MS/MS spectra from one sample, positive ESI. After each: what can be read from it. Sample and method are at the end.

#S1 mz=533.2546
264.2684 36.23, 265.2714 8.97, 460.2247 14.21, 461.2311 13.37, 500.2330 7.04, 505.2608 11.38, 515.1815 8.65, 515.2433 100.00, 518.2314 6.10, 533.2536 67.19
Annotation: Tentative composition C33H33N4O3+. RT 24.0 min.
Chance of each structure for C33H32N4O3 [M+H]+: C=CC1=C(C)C2=NC1=CC1=NC(=CC3=C(C)C4=C(O)C5(O)C(=O)CCC6C(=C5C4=N3)NC(=C2)C6C)C(CC)=C1C (0.13); none of these (0.87)

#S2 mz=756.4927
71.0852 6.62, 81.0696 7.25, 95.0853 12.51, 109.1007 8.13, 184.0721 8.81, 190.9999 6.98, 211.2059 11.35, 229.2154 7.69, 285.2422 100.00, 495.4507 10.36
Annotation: Likely the lipid SQDG 28:0 (C37H70O12S, [M+NH4]+). RT 24.1 min.

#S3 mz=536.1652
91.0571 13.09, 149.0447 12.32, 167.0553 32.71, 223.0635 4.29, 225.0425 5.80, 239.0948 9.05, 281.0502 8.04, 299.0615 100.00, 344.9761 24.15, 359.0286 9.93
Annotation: Reads as siloxane background ion. RT 24.1 min.

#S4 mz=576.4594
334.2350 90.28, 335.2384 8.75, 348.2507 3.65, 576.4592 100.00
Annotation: C33H63NNaO5+; most likely C33H63NO5 as [M+Na]+. No structure assigned. Likely class: Carboxylic acids and derivatives. A better scan would help confirm this. RT 24.2 min.
Chance of each structure for C33H63NO5 [M+Na]+: CC(C)CCCCCCCCCCCC(CC(=O)NCC(=O)O)OC(=O)CCCCCCCCCCC(C)C (0.15); 2-(9-tetradecanoyloxyheptadecanoylamino)acetic acid, CCCCCCCCCCCCCC(=O)OC(CCCCCCCC)CCCCCCCC(=O)NCC(=O)O (0.07); CCCCCCCCCCCCCC(=O)OC(CCCCCCCCCCCC(C)C)CC(=O)NCC(=O)O (0.03); none of these (0.75)

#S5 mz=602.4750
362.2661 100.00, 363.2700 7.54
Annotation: Tentative composition C35H65NNaO5+. A better scan would help confirm this. RT 24.3 min.
Chance of each structure for C35H65NO5 [M+Na]+: COC(=O)CNC(=O)CC(CCCCCCCCCCCC(C)C)OC(=O)CCC=CCCCCCCCC(C)C (0.25); none of these (0.75)

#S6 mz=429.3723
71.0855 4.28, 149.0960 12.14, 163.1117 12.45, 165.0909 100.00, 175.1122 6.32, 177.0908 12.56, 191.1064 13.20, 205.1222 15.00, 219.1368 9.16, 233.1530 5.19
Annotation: C29H49O2+; most likely C29H48O2 as [M+H]+. No structure assigned. Likely class: Prenol lipids. RT 24.3 min.
Chance of each structure for C29H48O2 [M+H]+: C=C(C)CCCC(C)CCCC(C)CCCC1(C)CCc2c(C)c(O)c(C)c(C)c2O1 (0.30); C=C(C)C(CCC(C)CCCC(C)C)CCC1(C)CCc2c(C)c(O)c(C)c(C)c2O1 (0.03); none of these (0.67)

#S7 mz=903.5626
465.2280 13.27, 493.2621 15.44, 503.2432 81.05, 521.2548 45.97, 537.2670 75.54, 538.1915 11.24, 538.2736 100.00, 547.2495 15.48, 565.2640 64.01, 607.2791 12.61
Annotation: Tentative composition C55H75N4O7+. RT 24.4 min.
Chance of each structure for C55H74N4O7 [M+H]+: C=Cc1c(C)c2cc3nc(c4c5nc(cc6[nH]c(cc1[nH]2)c(C)c6CC)C(C)=C5C(=O)OC4(O)C(=O)OC)C(CCC(=O)OCC=C(C)CCCC(C)CCCC(C)CCCC(C)C)C3C (0.11); none of these (0.89)

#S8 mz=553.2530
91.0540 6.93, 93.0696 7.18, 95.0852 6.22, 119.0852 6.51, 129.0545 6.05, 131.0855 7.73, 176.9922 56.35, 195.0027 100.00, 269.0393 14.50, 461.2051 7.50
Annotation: Likely the lipid LPG 20:5 (C26H43O9P, [M+Na]+). RT 24.8 min.

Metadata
Source given for the study: environmental samples
Instrument: Q Exactive
Preparation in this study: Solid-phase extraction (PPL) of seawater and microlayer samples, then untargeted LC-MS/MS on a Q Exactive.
Study design: Marine mesocosm experiment with a phytoplankton bloom, sampling dissolved organic matter, total organic matter, sea surface microlayer and filters over about six weeks. Runs are dated daily, so the design is a time course across sample types.
Sample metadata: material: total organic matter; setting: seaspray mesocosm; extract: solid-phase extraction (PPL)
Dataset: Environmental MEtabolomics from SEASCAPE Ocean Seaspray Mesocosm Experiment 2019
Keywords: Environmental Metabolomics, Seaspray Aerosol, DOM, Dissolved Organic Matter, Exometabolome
